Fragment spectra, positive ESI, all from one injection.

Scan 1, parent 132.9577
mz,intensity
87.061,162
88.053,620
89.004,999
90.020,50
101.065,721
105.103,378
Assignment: Likely inorganic or metal-containing ion. This scan alone may not settle the call. (p = 0.76). Eluted at 590 s.

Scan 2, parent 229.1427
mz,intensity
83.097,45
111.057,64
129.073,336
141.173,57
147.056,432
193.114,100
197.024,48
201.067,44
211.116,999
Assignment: The ion is C12H21O4+. This scan alone may not settle the call. Much of the strong signal is not assigned to this ion. Eluted at 590 s.

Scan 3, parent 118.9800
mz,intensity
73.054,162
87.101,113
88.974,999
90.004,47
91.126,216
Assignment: Likely inorganic or metal-containing ion. This scan alone may not settle the call. (p = 0.78). Eluted at 591 s.

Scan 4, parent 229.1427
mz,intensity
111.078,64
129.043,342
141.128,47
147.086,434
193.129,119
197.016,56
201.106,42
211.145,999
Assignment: Best ion formula, uncertain: C12H21O4+. This scan alone may not settle the call. Much of the strong signal is not assigned to this ion. Eluted at 591 s.

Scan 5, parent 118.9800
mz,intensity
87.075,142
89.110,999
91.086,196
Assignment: Likely inorganic or metal-containing ion. This scan alone may not settle the call. (p = 0.78). Eluted at 592 s.

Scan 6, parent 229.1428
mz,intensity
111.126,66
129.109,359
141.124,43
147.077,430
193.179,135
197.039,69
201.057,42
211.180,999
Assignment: Best ion formula, uncertain: C12H21O4+. This scan alone may not settle the call. Much of the strong signal is not assigned to this ion. Eluted at 592 s.

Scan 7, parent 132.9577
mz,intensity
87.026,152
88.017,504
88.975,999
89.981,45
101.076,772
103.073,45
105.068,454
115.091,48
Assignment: Likely inorganic or metal-containing ion. This scan alone may not settle the call. (p = 0.71). Eluted at 592 s.

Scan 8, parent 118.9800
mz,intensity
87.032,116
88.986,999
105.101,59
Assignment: Likely inorganic or metal-containing ion. This scan alone may not settle the call. (p = 0.78). Eluted at 593 s.

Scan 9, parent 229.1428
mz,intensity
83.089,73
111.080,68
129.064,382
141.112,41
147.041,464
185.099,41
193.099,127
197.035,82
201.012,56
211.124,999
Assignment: Best ion formula, uncertain: C12H21O4+. This scan alone may not settle the call. Much of the strong signal is not assigned to this ion. Eluted at 593 s.

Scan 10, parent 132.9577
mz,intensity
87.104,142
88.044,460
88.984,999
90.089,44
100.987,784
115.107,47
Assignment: Likely inorganic or metal-containing ion. This scan alone may not settle the call. (p = 0.70). Eluted at 593 s.

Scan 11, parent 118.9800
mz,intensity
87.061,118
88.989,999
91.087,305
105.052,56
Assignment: Likely inorganic or metal-containing ion. This scan alone may not settle the call. (p = 0.78). Eluted at 594 s.

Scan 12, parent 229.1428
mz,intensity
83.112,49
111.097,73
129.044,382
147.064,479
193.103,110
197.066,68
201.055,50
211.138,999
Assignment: Best ion formula, uncertain: C12H21O4+. This scan alone may not settle the call. Much of the strong signal is not assigned to this ion. Eluted at 594 s.

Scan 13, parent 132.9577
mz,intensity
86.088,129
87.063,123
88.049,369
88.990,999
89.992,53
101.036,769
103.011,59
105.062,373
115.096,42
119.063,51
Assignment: Likely inorganic or metal-containing ion. This scan alone may not settle the call. (p = 0.74). Eluted at 594 s.

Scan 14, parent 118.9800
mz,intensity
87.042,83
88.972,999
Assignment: Likely inorganic or metal-containing ion. (p = 0.65). Eluted at 595 s.

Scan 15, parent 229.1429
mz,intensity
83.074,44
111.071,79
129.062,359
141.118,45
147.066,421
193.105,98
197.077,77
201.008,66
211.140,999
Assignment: The ion is C12H21O4+. This scan alone may not settle the call. Much of the strong signal is not assigned to this ion. Eluted at 595 s.

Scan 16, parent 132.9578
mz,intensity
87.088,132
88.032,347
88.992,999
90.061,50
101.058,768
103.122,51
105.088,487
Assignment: Likely inorganic or metal-containing ion. This scan alone may not settle the call. (p = 0.73). Eluted at 595 s.

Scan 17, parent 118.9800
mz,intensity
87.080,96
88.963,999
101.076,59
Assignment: Likely inorganic or metal-containing ion. This scan alone may not settle the call. (p = 0.78). Eluted at 596 s.

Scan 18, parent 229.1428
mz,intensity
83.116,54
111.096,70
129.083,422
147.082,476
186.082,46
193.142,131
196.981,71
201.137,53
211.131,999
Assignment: Best ion formula, uncertain: C12H21O4+. This scan alone may not settle the call. (p = 0.71). Eluted at 596 s.
Peaks: 147.082 C10H11O+ (loss of C2H10O3); 211.131 C12H19O3+ (loss of H2O)

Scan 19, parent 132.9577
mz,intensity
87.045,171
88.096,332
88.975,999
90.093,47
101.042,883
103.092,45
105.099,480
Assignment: Likely inorganic or metal-containing ion. This scan alone may not settle the call. (p = 0.71). Eluted at 596 s.

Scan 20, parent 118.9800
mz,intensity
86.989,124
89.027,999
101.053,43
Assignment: Likely inorganic or metal-containing ion. This scan alone may not settle the call. (p = 0.78). Eluted at 597 s.

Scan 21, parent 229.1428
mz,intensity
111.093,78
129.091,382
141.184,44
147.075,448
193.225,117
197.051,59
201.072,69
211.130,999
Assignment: Best ion formula, uncertain: C12H21O4+. This scan alone may not settle the call. Eluted at 597 s.

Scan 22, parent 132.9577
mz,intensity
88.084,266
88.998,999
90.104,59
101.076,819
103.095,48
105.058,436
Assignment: Likely inorganic or metal-containing ion. This scan alone may not settle the call. (p = 0.74). Eluted at 597 s.

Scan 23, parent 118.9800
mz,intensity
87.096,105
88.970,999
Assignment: Likely inorganic or metal-containing ion. (p = 0.80). Eluted at 598 s.

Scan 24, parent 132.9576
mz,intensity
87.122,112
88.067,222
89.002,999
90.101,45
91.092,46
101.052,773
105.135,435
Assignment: Likely inorganic or metal-containing ion. This scan alone may not settle the call. (p = 0.67). Eluted at 598 s.

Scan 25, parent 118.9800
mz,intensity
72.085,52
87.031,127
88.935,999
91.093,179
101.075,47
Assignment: Likely inorganic or metal-containing ion. This scan alone may not settle the call. (p = 0.78). Eluted at 599 s.

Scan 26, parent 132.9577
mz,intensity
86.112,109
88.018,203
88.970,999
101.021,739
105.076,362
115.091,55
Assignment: Likely inorganic or metal-containing ion. This scan alone may not settle the call. (p = 0.72). Eluted at 599 s.

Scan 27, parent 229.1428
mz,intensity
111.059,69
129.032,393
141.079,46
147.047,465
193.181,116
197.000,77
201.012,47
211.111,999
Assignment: Best ion formula, uncertain: C12H21O4+. This scan alone may not settle the call. Much of the strong signal is not assigned to this ion. Eluted at 599 s.

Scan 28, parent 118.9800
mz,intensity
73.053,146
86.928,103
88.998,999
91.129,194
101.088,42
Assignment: Likely inorganic or metal-containing ion. This scan alone may not settle the call. (p = 0.78). Eluted at 600 s.

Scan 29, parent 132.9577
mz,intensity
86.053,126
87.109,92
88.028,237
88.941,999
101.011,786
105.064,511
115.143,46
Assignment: Likely inorganic or metal-containing ion. This scan alone may not settle the call. (p = 0.74). Eluted at 600 s.

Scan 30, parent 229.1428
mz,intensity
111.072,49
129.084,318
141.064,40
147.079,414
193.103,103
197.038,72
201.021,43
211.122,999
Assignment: Best ion formula, uncertain: C12H21O4+. This scan alone may not settle the call. Much of the strong signal is not assigned to this ion. Eluted at 600 s.

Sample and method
Mass spectrometer: LTQ Orbitrap Velos (Thermo Scientific)
Preparation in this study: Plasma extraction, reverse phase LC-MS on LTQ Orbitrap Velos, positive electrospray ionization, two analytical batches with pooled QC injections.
Run type: pooled QC
Study: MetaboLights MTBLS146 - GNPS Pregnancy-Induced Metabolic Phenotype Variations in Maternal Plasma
